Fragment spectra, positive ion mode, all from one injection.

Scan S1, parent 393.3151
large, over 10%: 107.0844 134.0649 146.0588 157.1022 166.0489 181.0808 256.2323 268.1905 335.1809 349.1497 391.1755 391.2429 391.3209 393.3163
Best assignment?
Best ion formula, uncertain: C28H41O+. A better scan would help confirm this. Much of the strong signal is not assigned to this ion. RT 12.2 min.

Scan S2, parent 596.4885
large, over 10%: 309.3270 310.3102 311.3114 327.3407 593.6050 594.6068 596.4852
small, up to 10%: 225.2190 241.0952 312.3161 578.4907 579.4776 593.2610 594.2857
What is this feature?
Best ion formula, uncertain: C35H66NO6+. A better scan would help confirm this. RT 12.2 min.
Peak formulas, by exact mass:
- m/z 596.4852 precursor
- m/z 310.3102 C20H40NO+

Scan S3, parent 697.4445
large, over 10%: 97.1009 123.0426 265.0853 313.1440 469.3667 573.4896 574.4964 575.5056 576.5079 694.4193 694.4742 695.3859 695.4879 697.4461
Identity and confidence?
Small ions: 97.1009 C7H13+. RT 12.3 min.

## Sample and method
Sample origin: Citrus sinensis
Mass spectrometer: maXis 4G
Preparation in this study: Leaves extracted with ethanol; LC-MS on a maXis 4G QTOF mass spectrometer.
Sample: extract: ethanol; material: leaf; method: maXis 4G LC-MS
Project: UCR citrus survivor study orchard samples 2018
